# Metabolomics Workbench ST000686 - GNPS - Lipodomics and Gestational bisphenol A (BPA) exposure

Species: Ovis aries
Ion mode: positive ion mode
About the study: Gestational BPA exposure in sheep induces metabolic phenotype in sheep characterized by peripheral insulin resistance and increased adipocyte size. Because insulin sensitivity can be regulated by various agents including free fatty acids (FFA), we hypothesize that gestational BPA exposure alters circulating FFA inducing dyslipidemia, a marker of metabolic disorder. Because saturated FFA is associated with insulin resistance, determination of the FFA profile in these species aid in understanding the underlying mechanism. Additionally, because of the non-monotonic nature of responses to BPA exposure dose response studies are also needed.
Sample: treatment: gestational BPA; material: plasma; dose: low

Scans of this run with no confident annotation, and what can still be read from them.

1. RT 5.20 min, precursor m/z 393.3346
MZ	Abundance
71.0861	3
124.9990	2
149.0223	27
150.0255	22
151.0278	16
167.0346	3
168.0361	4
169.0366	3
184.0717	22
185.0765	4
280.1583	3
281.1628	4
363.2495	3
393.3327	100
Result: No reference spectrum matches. No formula scored well. Small ions: 71.0861 C5H11+.

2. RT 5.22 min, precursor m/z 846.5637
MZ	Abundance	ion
663.4935	13
787.4868	24	C43H73NaO9P+
846.5610	100	precursor
Result: Likely formula C46H82NO9P ([M+Na]+, ion C46H82NNaO9P+). Likely class: Glycerophospholipids. Estimated probability 0.87.

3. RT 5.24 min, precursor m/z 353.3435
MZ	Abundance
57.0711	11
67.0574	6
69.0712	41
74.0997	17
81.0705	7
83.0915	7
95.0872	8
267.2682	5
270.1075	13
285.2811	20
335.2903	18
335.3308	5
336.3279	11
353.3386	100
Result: Composition C23H45O2+; not identified further. A better scan would help confirm this.

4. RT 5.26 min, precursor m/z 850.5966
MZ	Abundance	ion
184.0721	26	C5H15NO4P+
667.5164	3
791.5085	5
832.5815	94	C48H83NO8P+
850.5903	100	precursor
Result: Tentatively the lipid PC 40:6;O (C48H84NO9P, [M+H]+). Estimated probability 0.64.

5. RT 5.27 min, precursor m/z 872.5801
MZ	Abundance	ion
689.5089	16
813.5012	23	C45H75NaO9P+
872.5750	100	precursor
Result: Likely the lipid PC 40:6;O (C48H84NO9P, [M+Na]+). Estimated probability 0.83.

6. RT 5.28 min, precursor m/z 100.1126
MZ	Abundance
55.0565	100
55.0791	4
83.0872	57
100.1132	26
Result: Composition C6H14N+; not identified further. Much of the strong signal is not assigned to this ion.

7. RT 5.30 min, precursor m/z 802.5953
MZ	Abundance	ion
184.0734	28	C5H15NO4P+
784.5845	100	C44H83NO8P+
802.5954	47	precursor
Result: Tentatively the lipid PC 36:2;O (C44H84NO9P, [M+H]+). A better scan would help confirm this. Estimated probability 0.71.

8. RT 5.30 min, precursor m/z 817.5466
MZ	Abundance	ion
163.1107	3
184.0739	6
217.1582	14	C15H21O+
219.1742	77	C15H23O+
260.1640	5	C16H22NO2+
346.1762	15	C18H24N3O4+
564.3430	60	C33H46N3O5+
632.3326	16	C36H46N3O7+
688.3943	25	C40H54N3O7+
744.4570	15	C44H62N3O7+
782.5114	24	C48H68N3O6+
784.5884	3
817.5451	100	precursor
Result: Likely formula C48H69N3O7 ([M+NH4]+, ion C48H73N4O7+). Likely class: Benzene and substituted derivatives. Estimated probability 0.74.
Candidates for C48H69N3O7 [M+NH4]+, with the chance of each: CC(C)(C)c1cc(Cn2c(=O)n(Cc3cc(C(C)(C)C)c(O)c(C(C)(C)C)c3)c(=O)n(C(O)c3cc(C(C)(C)C)c(O)c(C(C)(C)C)c3)c2=O)cc(C(C)(C)C)c1O (in silico) (12%); CC(C)(C)c1cc(Cn2c(=O)n(Cc3cc(C(C)(C)C)c(O)c(C(C)(C)C)c3)c(=O)n(Cc3cc(C(C)(C)C)c(O)c(C(C)(C)CO)c3)c2=O)cc(C(C)(C)C)c1O (in silico) (4%); something else (84%)

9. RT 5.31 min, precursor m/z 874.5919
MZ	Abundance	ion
691.5256	15
814.5024	1
815.5176	20	C45H77NaO9P+
874.5912	100	precursor
Result: Best ion formula, uncertain: C48H86NNaO9P+. A better scan would help confirm this. Estimated probability 0.74.

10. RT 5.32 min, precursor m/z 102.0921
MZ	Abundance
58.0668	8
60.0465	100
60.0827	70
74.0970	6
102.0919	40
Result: Best ion formula, uncertain: C5H12NO+.

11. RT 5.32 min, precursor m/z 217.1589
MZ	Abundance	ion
57.0731	7
98.9760	3
111.0819	2
121.0625	1
128.0611	5
141.0683	1
143.0848	1	C11H11+
146.0716	2
157.0174	3
158.0723	3
159.0809	3	C11H11O+
161.0950	23	C11H13O+
187.1122	3	C13H15O+
217.1569	100	precursor
Result: Best ion formula, uncertain: C15H21O+. This ion alone may not settle the call. Estimated probability 0.67.

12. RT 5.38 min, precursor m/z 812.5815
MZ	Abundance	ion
184.0724	29	C5H15NO4P+
794.5685	61	C45H81NO8P+
812.5920	100
Result: Likely formula C45H82NO9P ([M+H]+, ion C45H83NO9P+). Likely class: Glycerophospholipids. Estimated probability 0.87.

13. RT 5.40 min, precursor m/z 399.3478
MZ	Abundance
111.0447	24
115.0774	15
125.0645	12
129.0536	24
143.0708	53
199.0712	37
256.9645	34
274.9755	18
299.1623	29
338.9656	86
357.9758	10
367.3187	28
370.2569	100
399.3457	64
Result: Composition C24H47O4+; not identified further.

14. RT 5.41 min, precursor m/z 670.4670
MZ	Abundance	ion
119.0854	30	C9H11+
385.2942	4
519.3680	5	C31H51O6+
653.4418	100	C40H61O7+
670.4664	31	precursor
Result: Likely formula C40H60O7 ([M+NH4]+, ion C40H64NO7+). Estimated probability 0.79.
Candidates for C40H60O7 [M+NH4]+, with the chance of each: CCCCCCCCCCCCCCCCCC(=O)OCC(O)C1OC(c2ccc(C)cc2)OC2COC(c3ccc(C)cc3)OC21 (30%); CCCCCCCCCCCCCCCCCC(=O)OCC(O)C1OC(c2ccc(C)c(C)c2)OC2COC(c3ccccc3)OC21 (in silico) (3%); CCCCCCCCCCCCCCCC(=O)OCC(O)C1OC(c2ccc(CC)cc2)OC2COC(c3ccc(CC)cc3)OC21 (in silico) (3%); something else (64%)

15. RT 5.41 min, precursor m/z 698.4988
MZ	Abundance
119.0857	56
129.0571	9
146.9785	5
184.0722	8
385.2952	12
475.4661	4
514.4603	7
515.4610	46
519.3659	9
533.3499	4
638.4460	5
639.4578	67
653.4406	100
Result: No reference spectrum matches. Ranked ion formulas (unconfirmed): C42H68NO7+, score 0.29. Mass differences fit C2H7N to 653.4406. Small ions: 119.0857 C9H11+.

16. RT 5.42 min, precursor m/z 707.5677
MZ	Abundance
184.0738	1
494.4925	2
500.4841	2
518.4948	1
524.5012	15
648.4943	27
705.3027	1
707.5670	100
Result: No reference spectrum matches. Ranked ion formulas (unconfirmed): C38H80N2O7P+, score 0.14. Mass differences fit C3H9N to 648.4943.

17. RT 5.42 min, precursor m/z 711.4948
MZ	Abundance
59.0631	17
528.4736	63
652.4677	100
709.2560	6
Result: Best ion formula, uncertain: C42H67N2O7+. This ion alone may not settle the call. Estimated probability 0.82.

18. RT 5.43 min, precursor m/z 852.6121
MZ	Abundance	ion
184.0735	27	C5H15NO4P+
834.6002	100	C48H85NO8P+
852.6091	72	precursor
Result: Tentatively the lipid PC 40:5;O (C48H86NO9P, [M+H]+). A better scan would help confirm this. Estimated probability 0.68.

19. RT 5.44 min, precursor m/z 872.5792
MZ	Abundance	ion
689.5107	13
813.5027	24	C45H75NaO9P+
872.5774	100	precursor
Result: Likely the lipid PC 40:6;O (C48H84NO9P, [M+Na]+). Estimated probability 0.83.

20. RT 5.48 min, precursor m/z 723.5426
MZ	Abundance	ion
540.4740	25
664.4664	36	C36H68NNaO6P+
723.5394	100	precursor
Result: Tentatively the lipid SM 34:2;O2 (C39H77N2O6P, [M+Na]+). Estimated probability 0.55.

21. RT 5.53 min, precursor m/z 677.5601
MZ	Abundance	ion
184.0724	48	C5H15NO4P+
677.5566	100	precursor
Result: Likely the lipid SM 32:0;O2 (C37H77N2O6P, [M+H]+). Estimated probability 0.79.

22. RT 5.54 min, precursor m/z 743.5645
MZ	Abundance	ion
146.9793	1
184.0723	2
560.4974	16
684.4906	23	C36H72NNaO7P+
743.5634	100	precursor
Result: Tentatively the lipid SM 34:0;O3 (C39H81N2O7P, [M+Na]+). This ion alone may not settle the call. Estimated probability 0.68.

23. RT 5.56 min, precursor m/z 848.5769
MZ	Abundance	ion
665.5091	14
789.5020	26	C43H75NaO9P+
848.5760	100	precursor
Result: Likely the lipid PC 38:4;O (C46H84NO9P, [M+Na]+). Estimated probability 0.88.

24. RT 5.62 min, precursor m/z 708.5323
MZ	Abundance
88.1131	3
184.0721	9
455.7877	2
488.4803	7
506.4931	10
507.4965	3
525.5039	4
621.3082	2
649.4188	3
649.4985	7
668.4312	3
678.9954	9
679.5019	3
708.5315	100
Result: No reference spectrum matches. No formula scored well. Small ions: 88.1131 C5H14N+.

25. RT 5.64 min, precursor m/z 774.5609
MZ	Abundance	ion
86.0982	1
184.0730	21	C5H15NO4P+
714.5521	1
756.5550	2	C42H79NO8P+
772.1448	1
774.5623	100	precursor
Result: Likely formula C42H80NO9P ([M+H]+, ion C42H81NO9P+). Likely class: Glycerophospholipids. Estimated probability 0.87.

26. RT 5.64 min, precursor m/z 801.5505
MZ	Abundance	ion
203.1430	3
219.1745	100	C15H23O+
728.4648	5	C44H62N3O6+
784.5289	25	C48H70N3O6+
801.5539	53	precursor
Result: [M+NH4]+ of C48H69N3O6; best candidate, uncertain: Irganox 3114, CC(C)(C)c1cc(Cn2c(=O)n(Cc3cc(C(C)(C)C)c(O)c(C(C)(C)C)c3)c(=O)n(Cc3cc(C(C)(C)C)c(O)c(C(C)(C)C)c3)c2=O)cc(C(C)(C)C)c1O. Likely class: Benzene and substituted derivatives. Estimated probability 0.66.
Candidates for C48H69N3O6 [M+NH4]+, with the chance of each: Irganox 3114, CC(C)(C)c1cc(Cn2c(=O)n(Cc3cc(C(C)(C)C)c(O)c(C(C)(C)C)c3)c(=O)n(Cc3cc(C(C)(C)C)c(O)c(C(C)(C)C)c3)c2=O)cc(C(C)(C)C)c1O (66%); something else (34%)

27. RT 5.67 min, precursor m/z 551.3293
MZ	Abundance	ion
327.0773	24	C18H16O4P+
383.1400	42	C22H24O4P+
439.2036	97	C26H32O4P+
495.2646	64	C30H40O4P+
551.3271	100	precursor
Result: [M+H]+ of C34H47O4P; best candidate, uncertain: bis(2,4-ditert-butylphenyl) phenyl phosphate, CC(C)(C)c1ccc(OP(=O)(Oc2ccccc2)Oc2ccc(C(C)(C)C)cc2C(C)(C)C)c(C(C)(C)C)c1. Likely class: Organic phosphoric acids and derivatives. Estimated probability 0.55.
Candidates for C34H47O4P [M+H]+, with the chance of each: bis(2,4-ditert-butylphenyl) phenyl phosphate, CC(C)(C)c1ccc(OP(=O)(Oc2ccccc2)Oc2ccc(C(C)(C)C)cc2C(C)(C)C)c(C(C)(C)C)c1 (55%); something else (45%)

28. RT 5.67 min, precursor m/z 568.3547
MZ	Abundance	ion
327.0782	9	C18H16O4P+
383.1385	19	C22H24O4P+
439.2019	61	C26H32O4P+
495.2644	40	C30H40O4P+
551.3272	100	C34H48O4P+
568.3522	11	precursor
Result: Likely formula C34H47O4P ([M+NH4]+, ion C34H51NO4P+). Estimated probability 0.90.
Candidates for C34H47O4P [M+NH4]+, with the chance of each: bis(2,4-ditert-butylphenyl) phenyl phosphate, CC(C)(C)c1ccc(OP(=O)(Oc2ccccc2)Oc2ccc(C(C)(C)C)cc2C(C)(C)C)c(C(C)(C)C)c1 (22%); CC(C)(C)c1ccc(OP(=O)(Oc2ccc(C(C)(C)C)cc2)Oc2ccc(C(C)(C)C)cc2C(C)(C)C)cc1 (in silico) (12%); something else (66%)

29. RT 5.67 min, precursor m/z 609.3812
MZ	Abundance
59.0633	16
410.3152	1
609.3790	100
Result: Best ion formula, uncertain: C36H54N2O4P+. This ion alone may not settle the call.
